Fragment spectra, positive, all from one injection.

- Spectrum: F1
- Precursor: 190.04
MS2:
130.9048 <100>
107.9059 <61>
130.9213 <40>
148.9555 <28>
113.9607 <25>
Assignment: Likely inorganic or metal-containing ion. A better scan would help confirm this. Observed at 0.3 min.

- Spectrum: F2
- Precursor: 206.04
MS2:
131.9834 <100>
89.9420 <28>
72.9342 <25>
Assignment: Likely inorganic or metal-containing ion. Observed at 0.3 min.

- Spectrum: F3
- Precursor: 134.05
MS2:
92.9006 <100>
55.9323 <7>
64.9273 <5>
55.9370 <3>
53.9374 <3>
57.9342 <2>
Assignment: Likely inorganic or metal-containing ion. Observed at 0.3 min.

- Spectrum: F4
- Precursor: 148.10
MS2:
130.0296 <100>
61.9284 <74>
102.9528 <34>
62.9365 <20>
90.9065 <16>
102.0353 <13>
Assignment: Likely inorganic or metal-containing ion. Observed at 0.3 min.

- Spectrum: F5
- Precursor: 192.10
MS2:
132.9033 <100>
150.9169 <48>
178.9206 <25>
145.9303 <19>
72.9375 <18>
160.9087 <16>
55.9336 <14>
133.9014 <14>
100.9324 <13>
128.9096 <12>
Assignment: Likely inorganic or metal-containing ion. Observed at 0.3 min.

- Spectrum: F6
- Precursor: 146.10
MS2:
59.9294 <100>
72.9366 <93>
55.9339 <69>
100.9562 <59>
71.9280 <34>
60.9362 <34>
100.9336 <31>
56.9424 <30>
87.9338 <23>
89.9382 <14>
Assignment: Likely inorganic or metal-containing ion. Observed at 0.3 min.

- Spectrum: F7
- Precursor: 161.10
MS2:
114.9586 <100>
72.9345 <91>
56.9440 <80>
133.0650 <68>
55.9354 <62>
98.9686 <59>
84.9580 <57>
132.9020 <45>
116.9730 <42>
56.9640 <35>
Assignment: Likely inorganic or metal-containing ion. Observed at 0.3 min.

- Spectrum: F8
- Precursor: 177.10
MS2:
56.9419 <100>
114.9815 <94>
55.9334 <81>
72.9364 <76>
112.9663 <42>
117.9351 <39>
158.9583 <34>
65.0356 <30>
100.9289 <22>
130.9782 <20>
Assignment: Likely inorganic or metal-containing ion. Observed at 0.3 min.

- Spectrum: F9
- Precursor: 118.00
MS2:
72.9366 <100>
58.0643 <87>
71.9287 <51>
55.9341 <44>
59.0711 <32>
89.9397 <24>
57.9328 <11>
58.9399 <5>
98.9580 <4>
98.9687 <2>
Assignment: Likely inorganic or metal-containing ion. Observed at 0.3 min.

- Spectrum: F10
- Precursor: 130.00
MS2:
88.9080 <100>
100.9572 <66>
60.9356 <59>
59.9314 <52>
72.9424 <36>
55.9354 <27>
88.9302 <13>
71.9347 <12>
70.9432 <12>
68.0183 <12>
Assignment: Likely inorganic or metal-containing ion. Observed at 0.3 min.

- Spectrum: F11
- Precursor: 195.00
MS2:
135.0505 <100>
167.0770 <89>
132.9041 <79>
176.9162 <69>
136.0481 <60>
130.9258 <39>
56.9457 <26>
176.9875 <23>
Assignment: Likely inorganic or metal-containing ion. A better scan would help confirm this. Observed at 0.3 min.

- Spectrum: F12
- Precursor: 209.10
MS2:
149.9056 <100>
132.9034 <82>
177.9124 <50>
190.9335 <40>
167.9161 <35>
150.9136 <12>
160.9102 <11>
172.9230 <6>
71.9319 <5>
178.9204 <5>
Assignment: Likely inorganic or metal-containing ion. Observed at 0.3 min.

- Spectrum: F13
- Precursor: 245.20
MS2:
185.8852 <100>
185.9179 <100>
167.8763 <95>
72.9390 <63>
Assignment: Likely inorganic or metal-containing ion. A better scan would help confirm this. Observed at 0.3 min.

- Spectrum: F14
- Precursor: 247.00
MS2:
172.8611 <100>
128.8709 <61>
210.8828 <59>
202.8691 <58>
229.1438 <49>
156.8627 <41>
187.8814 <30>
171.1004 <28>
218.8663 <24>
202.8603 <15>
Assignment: Likely inorganic or metal-containing ion. Observed at 0.3 min.

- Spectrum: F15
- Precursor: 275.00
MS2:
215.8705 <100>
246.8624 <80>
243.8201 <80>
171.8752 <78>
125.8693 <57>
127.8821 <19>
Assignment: Likely inorganic or metal-containing ion. A better scan would help confirm this. Observed at 0.3 min.

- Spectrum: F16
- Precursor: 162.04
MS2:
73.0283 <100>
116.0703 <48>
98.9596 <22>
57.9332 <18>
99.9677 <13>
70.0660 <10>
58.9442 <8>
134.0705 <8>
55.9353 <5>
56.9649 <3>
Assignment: Small ions: 73.0283 C3H5O2+. Formula: undetermined. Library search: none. Observed at 0.3 min.

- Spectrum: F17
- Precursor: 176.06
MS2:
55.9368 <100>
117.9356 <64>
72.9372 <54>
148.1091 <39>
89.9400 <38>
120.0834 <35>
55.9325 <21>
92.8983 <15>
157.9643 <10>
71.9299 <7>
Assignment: Likely inorganic or metal-containing ion. A better scan would help confirm this. Observed at 0.3 min.

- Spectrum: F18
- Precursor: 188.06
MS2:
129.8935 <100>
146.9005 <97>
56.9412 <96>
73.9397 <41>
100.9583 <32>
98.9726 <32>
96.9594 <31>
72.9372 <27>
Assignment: Likely inorganic or metal-containing ion. Observed at 0.3 min.

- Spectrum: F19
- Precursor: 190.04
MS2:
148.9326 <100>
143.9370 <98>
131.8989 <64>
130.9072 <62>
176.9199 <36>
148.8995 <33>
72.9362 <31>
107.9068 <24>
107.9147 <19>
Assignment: Likely inorganic or metal-containing ion. A better scan would help confirm this. Observed at 0.3 min.

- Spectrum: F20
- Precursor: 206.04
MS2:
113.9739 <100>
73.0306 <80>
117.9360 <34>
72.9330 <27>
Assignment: Likely inorganic or metal-containing ion. A better scan would help confirm this. Observed at 0.3 min.

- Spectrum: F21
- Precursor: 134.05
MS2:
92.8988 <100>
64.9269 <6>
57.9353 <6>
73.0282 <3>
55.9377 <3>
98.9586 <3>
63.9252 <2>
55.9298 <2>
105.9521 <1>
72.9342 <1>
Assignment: Likely inorganic or metal-containing ion. Observed at 0.3 min.

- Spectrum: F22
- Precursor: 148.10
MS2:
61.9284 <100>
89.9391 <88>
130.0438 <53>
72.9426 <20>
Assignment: Likely inorganic or metal-containing ion. A better scan would help confirm this. Observed at 0.3 min.

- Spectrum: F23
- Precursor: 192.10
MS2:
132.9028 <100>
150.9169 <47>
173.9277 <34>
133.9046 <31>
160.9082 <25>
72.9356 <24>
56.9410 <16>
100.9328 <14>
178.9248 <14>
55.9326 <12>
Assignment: Likely inorganic or metal-containing ion. Observed at 0.3 min.

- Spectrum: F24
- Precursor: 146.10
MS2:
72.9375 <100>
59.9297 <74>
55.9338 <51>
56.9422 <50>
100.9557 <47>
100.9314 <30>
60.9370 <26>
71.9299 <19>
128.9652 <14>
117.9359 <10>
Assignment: Likely inorganic or metal-containing ion. Observed at 0.3 min.

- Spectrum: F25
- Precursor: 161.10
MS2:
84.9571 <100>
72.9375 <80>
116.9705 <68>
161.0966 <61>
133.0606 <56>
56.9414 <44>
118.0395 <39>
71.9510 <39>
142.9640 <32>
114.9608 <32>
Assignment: Likely inorganic or metal-containing ion. Observed at 0.3 min.

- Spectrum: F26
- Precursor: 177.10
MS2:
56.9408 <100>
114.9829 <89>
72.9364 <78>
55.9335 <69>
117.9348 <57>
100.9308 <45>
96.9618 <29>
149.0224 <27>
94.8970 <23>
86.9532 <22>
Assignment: Likely inorganic or metal-containing ion. Observed at 0.3 min.

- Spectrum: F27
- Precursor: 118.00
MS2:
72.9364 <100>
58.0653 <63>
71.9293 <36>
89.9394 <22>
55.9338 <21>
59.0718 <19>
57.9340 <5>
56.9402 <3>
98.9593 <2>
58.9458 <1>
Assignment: Likely inorganic or metal-containing ion. Observed at 0.3 min.

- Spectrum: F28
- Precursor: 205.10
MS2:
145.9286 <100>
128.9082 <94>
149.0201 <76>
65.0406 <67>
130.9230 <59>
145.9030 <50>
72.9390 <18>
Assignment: Likely inorganic or metal-containing ion. A better scan would help confirm this. The spectrum may be mixed. Observed at 0.3 min.

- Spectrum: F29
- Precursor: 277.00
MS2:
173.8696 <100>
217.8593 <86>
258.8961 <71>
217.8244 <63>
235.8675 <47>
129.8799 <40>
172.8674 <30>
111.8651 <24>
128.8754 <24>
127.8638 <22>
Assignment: Likely inorganic or metal-containing ion. Observed at 0.3 min.

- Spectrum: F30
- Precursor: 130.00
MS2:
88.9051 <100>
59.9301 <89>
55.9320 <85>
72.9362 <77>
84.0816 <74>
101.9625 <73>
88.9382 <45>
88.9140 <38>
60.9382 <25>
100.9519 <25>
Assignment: Likely inorganic or metal-containing ion. Observed at 0.3 min.

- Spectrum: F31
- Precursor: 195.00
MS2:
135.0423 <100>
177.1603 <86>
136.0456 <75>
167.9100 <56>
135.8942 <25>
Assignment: Likely inorganic or metal-containing ion. A better scan would help confirm this. Observed at 0.3 min.

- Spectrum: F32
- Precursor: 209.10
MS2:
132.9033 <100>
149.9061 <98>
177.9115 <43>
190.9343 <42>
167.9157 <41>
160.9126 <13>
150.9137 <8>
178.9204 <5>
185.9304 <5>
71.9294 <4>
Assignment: Likely inorganic or metal-containing ion. Observed at 0.3 min.

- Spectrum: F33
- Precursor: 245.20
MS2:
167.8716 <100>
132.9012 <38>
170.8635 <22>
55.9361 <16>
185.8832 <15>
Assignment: Likely inorganic or metal-containing ion. A better scan would help confirm this. Observed at 0.3 min.

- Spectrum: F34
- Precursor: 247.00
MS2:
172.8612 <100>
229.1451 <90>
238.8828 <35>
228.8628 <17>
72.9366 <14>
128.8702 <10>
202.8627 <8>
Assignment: Likely inorganic or metal-containing ion. Observed at 0.3 min.

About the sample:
Species: Mus musculus
Mass spectrometer: ABI Sciex 5600 TripleTOF
Treatment: none (chow diet)
Material: serum
Genotype: wild type
Dataset: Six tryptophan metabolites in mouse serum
